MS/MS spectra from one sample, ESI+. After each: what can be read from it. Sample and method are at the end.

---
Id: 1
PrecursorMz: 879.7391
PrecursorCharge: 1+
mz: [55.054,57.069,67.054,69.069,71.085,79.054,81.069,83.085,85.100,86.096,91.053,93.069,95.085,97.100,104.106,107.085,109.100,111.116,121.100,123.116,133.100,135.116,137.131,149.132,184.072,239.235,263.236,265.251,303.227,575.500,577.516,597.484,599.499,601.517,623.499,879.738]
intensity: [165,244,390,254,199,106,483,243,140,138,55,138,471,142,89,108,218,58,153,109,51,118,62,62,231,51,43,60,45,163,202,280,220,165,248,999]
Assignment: By mass alone: 149.132 C11H17+, 137.131 C10H17+, 135.116 C10H15+, 133.100 C10H13+, 123.116 C9H15+, 121.100 C9H13+, 111.116 C8H15+, 109.100 C8H13+, 107.085 C8H11+, 104.106 C5H14NO+, 97.100 C7H13+, 95.085 C7H11+, 93.069 C7H9+, 91.053 C7H7+, 86.096 C5H12N+, 85.100 C6H13+, 83.085 C6H11+, 81.069 C6H9+, 79.054 C6H7+, 71.085 C5H11+, 69.069 C5H9+, 67.054 C5H7+, 57.069 C4H9+, 55.054 C4H7+. Possible markers: 104.106 (choline). It comes off at 17.4 min.

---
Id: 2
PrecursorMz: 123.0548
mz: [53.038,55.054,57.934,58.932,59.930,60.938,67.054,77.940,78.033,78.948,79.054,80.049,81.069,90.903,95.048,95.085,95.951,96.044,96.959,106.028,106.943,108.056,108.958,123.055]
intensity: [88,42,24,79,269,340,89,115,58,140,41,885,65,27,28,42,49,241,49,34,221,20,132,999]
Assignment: C6H6N2O, seen as [M+H]+; assigned to Nicotinamide, NC(=O)c1cccnc1. It comes off at 17.4 min.

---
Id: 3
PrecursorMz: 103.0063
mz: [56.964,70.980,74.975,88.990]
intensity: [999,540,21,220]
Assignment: Probably not a sample metabolite as such: calcium adduct ion, CaC2H7O2+. Confidence 0.87. It comes off at 17.3 min.

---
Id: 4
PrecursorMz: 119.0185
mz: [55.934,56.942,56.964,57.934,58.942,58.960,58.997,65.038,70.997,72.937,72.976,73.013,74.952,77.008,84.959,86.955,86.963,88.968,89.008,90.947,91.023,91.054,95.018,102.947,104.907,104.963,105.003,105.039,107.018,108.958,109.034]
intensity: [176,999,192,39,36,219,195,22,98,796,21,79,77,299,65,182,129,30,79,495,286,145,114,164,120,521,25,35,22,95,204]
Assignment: Likely inorganic or metal-containing ion. Confidence 0.80. It comes off at 17.4 min.

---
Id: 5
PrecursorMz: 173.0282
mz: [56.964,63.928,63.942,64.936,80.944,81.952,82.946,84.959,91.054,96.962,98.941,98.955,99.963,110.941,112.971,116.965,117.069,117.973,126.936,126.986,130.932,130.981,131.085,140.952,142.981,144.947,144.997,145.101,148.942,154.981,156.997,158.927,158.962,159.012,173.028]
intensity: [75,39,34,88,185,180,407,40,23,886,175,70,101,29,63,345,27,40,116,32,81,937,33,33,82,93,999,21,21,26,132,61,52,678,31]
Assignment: Likely inorganic or metal-containing ion. A better scan would help confirm this. Confidence 0.78. It comes off at 17.3 min.

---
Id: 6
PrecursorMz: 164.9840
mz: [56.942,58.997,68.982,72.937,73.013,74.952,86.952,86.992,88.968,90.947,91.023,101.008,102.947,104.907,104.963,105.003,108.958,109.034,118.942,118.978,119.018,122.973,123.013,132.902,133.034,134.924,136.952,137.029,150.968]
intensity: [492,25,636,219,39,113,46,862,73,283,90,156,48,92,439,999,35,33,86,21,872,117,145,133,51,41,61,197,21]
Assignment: Likely inorganic or metal-containing ion. Confidence 0.80. It comes off at 17.3 min.

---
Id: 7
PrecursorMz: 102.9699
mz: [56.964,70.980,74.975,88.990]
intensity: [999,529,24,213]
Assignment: Likely inorganic or metal-containing ion. Confidence 0.80. It comes off at 17.4 min.

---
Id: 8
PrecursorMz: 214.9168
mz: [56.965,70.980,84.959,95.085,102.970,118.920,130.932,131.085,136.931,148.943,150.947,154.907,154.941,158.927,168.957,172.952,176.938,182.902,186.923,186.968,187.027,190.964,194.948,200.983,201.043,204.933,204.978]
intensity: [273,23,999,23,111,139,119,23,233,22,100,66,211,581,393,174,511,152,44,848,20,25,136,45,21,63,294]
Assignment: Likely inorganic or metal-containing ion. Confidence 0.80. It comes off at 17.4 min.

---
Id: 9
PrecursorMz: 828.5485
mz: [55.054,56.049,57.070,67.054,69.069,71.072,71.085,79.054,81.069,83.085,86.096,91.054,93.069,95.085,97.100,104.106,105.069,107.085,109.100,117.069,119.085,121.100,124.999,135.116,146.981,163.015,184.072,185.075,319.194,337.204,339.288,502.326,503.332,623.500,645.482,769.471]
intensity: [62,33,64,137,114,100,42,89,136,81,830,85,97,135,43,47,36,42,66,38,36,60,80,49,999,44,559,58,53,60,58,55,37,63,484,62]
label: ["C4H7+",null,"C4H9+","C5H7+","C5H9+",null,"C5H11+","C6H7+","C6H9+","C6H11+","C5H12N+","C7H7+","C7H9+","C7H11+","C7H13+","C5H14NO+",null,"C8H11+","C8H13+",null,null,"C9H13+",null,"C10H15+","C2H5NaO4P+",null,null,null,null,null,"C21H39O3+",null,null,"C41H67O4+",null,"C43H71NaO8P+ (loss of C3H9N)"]
Assignment: Likely formula C46H80NO8P ([M+Na]+, ion C46H80NNaO8P+). Class: Glycerophospholipids. Confidence 0.83. It comes off at 17.3 min.

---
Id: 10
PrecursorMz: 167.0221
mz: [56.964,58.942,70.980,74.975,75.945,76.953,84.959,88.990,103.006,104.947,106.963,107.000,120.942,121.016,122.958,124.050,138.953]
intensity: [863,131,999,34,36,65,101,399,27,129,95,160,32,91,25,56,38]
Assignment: Likely inorganic or metal-containing ion. Confidence 0.80. It comes off at 17.3 min.

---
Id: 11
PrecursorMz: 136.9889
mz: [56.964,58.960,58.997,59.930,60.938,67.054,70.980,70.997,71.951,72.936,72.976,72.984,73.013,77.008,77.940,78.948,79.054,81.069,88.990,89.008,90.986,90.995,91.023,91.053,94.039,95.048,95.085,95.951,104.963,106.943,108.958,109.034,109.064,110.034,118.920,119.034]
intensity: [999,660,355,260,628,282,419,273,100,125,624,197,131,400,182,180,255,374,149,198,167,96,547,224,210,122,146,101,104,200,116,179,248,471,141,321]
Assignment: Neutral losses: C2H4 to 108.958, CH4O to 104.963. It comes off at 17.4 min.

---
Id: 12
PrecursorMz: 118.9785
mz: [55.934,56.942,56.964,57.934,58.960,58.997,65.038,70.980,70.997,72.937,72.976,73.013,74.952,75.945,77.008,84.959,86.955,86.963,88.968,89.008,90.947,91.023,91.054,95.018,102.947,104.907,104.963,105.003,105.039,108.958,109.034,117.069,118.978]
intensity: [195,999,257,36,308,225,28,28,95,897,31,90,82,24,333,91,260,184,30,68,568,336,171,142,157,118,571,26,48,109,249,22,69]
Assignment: Likely inorganic or metal-containing ion. Confidence 0.80. It comes off at 17.4 min.

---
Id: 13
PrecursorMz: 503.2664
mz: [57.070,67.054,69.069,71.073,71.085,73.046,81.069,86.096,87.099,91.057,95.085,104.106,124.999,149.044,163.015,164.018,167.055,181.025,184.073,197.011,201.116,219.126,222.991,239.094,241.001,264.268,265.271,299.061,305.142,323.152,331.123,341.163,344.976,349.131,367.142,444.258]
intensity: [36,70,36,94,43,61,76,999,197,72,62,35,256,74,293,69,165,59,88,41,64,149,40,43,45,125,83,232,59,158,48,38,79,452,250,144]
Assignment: Likely siloxane background ion. A better scan would help confirm this. Confidence 0.65. It comes off at 17.4 min.

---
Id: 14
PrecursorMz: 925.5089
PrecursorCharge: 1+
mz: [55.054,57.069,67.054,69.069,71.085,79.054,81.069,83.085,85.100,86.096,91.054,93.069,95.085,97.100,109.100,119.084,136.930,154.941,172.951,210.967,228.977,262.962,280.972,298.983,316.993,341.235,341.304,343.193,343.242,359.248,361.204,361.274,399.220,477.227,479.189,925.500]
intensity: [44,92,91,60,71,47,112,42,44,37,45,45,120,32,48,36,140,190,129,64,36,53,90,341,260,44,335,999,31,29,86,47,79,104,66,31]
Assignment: By mass alone: 95.085 C7H11+, 81.069 C6H9+, 71.085 C5H11+, 69.069 C5H9+, 67.054 C5H7+, 57.069 C4H9+. It comes off at 17.4 min.

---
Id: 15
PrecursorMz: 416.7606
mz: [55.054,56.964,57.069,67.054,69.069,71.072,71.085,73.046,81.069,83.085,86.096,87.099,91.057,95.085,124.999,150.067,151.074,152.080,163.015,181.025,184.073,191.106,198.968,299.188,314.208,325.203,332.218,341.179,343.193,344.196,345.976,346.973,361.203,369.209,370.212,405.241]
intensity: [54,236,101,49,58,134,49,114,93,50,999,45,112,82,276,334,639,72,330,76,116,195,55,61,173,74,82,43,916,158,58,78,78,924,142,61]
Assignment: By mass alone: 95.085 C7H11+, 86.096 C5H12N+, 83.085 C6H11+, 81.069 C6H9+, 69.069 C5H9+, 57.069 C4H9+, 55.054 C4H7+. It comes off at 17.4 min.

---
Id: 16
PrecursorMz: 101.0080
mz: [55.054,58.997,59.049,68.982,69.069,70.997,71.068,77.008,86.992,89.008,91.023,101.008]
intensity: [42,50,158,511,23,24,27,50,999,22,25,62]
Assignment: Probably not a sample metabolite as such: magnesium adduct ion, MgC2H5O3+. Confidence 0.97. It comes off at 17.4 min.

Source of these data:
Sample origin: Homo sapiens
Instrument: Orbitrap Fusion Lumos
Preparation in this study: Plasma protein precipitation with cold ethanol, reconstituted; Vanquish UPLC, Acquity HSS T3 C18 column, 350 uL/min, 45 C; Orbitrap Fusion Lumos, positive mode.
Sample metadata: extract: cold ethanol protein precipitation; method: C18 HSS T3, positive mode; material: plasma (NIST SRM 1950)
Dataset: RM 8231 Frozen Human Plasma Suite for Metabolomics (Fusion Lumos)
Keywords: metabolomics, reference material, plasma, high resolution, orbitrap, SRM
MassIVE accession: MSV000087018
